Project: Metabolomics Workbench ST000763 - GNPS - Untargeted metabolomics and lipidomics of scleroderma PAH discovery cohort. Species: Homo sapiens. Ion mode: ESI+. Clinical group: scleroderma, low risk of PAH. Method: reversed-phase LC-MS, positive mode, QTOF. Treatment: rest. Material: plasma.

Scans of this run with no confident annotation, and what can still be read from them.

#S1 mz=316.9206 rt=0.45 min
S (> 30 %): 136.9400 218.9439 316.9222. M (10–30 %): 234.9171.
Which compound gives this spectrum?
Reads as salt cluster ion (C4H9O8PNaK2+).

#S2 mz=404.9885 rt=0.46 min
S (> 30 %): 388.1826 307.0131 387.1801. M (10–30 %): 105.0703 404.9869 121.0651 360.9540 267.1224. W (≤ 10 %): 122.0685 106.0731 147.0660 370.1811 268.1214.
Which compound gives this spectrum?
Precursor loses H3PO4 to 307.0131. Small ions: 105.0703 C8H9+.

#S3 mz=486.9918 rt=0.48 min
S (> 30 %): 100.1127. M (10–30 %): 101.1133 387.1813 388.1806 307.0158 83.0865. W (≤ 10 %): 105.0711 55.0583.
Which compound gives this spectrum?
Small ions: 100.1127 C6H14N+, 83.0865 C6H11+.

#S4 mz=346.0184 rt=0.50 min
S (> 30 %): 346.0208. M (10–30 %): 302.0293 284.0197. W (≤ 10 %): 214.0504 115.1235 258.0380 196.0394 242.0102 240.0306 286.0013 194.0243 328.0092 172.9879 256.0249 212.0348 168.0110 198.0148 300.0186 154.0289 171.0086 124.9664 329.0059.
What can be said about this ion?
Reads as metal adduct ion.

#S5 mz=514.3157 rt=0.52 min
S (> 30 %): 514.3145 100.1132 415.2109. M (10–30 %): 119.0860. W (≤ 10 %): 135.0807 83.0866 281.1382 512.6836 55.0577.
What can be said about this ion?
Ranked ion formulas (unconfirmed): C30H44NO6+ 0.68. Under C30H44NO6+: peaks explained: 415.2109 C24H31O6+, 281.1382 C15H21O5+, 135.0807 C9H11O+, 119.0860 C9H11+, 100.1132 C6H14N+, 83.0866 C6H11+.

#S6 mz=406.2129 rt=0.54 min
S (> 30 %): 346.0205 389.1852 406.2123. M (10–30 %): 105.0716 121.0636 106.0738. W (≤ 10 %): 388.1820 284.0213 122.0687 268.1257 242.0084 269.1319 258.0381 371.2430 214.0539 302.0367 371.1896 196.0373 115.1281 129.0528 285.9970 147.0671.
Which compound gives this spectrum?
Ion formula probably C22H30NO6+. What was isolated is the M+2 isotope of that ion.

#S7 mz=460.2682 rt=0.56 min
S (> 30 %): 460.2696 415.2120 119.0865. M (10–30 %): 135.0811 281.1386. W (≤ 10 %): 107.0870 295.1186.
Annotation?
Ion formula probably C26H38NO6+.
Peaks: m/z 119.0865 C9H11+; m/z 135.0811 C9H11O+; m/z 281.1386 C15H21O5+; m/z 415.2120 C24H31O6+ (C2H7N lost); m/z 460.2696 C26H38NO6+ precursor

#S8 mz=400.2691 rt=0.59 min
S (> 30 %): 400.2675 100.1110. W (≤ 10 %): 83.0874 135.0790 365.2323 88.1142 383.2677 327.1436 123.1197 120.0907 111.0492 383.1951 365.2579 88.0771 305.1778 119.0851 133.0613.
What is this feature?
Precursor loses H2O + NH3 to 365.2323. Small ions: 119.0851 C9H11+.

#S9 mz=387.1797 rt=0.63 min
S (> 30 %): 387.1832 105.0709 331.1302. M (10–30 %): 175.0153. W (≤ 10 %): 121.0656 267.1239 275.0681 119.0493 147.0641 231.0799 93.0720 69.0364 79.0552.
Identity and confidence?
Tentatively Cc1ccc(C2OC3COC(c4ccc(C)cc4)OC3C(C(O)CO)O2)cc1 (C22H26O6, [M+H]+).
Peaks: m/z 105.0709 C8H9+; m/z 119.0493 C8H7O+; m/z 121.0656 C8H9O+; m/z 267.1239 C14H19O5+; m/z 387.1832 C22H27O6+ precursor
Candidates for C22H26O6 [M+H]+, with the chance of each: 0.51 Cc1ccc(C2OC3COC(c4ccc(C)cc4)OC3C(C(O)CO)O2)cc1; 0.05 Cc1ccc(C2OCC(C(O)C(O)C3COC(c4ccc(C)cc4)O3)O2)cc1; 0.44 not listed

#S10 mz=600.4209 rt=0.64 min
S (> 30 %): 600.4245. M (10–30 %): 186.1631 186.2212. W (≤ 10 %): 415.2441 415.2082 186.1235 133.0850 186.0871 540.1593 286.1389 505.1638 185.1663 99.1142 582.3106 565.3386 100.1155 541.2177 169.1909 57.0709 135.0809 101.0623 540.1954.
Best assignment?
Small ions: 135.0809 C9H11O+, 57.0709 C4H9+.

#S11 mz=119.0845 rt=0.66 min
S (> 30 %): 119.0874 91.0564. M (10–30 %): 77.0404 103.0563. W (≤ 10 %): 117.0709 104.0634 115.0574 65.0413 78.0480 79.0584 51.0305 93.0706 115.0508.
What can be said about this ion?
Small ions: 117.0709 C9H9+, 93.0706 C7H9+.

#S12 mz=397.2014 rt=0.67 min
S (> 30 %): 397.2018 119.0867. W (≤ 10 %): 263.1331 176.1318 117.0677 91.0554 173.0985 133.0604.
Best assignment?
The ion is C24H29O5+. A better scan would help confirm this.
Peaks: m/z 119.0867 C9H11+; m/z 397.2018 C24H29O5+ precursor

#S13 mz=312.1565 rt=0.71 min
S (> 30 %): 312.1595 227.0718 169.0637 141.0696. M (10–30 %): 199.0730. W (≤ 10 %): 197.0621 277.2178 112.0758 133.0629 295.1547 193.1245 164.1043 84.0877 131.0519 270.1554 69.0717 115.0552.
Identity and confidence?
Ion formula probably C19H22NO3+. A better scan would help confirm this.
Peaks: m/z 112.0758 C6H10NO+; m/z 141.0696 C11H9+; m/z 227.0718 C14H11O3+ (C5H11N lost); m/z 312.1595 C19H22NO3+ precursor
Candidates for C19H21NO3 [M+H]+, with the chance of each: 0.37 Piperettine, O=C(C=CC=CC=Cc1ccc2c(c1)OCO2)N1CCCCC1; 0.63 not listed

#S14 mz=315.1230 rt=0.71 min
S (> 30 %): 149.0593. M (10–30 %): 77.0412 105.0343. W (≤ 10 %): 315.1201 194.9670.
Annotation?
Likely Diethylene glycol dibenzoate, O=C(OCCOCCOC(=O)c1ccccc1)c1ccccc1 (C18H18O5, [M+H]+). Likely class: Benzene and substituted derivatives.
Peaks: m/z 105.0343 C7H5O+ benzoyl; m/z 149.0593 C9H9O2+; m/z 315.1201 C18H19O5+ precursor
Candidates for C18H18O5 [M+H]+, with the chance of each: 0.89 Diethylene glycol dibenzoate, O=C(OCCOCCOC(=O)c1ccccc1)c1ccccc1; 0.11 not listed

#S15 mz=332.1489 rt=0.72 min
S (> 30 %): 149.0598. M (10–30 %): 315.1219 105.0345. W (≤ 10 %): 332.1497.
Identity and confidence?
Likely Diethylene glycol dibenzoate, O=C(OCCOCCOC(=O)c1ccccc1)c1ccccc1 (C18H18O5, [M+NH4]+).
Peaks: m/z 105.0345 C7H5O+ benzoyl; m/z 149.0598 C9H9O2+; m/z 315.1219 C18H19O5+ (NH3 lost); m/z 332.1497 C18H22NO5+ precursor
Candidates for C18H18O5 [M+NH4]+, with the chance of each: 0.87 Diethylene glycol dibenzoate, O=C(OCCOCCOC(=O)c1ccccc1)c1ccccc1; 0.13 not listed
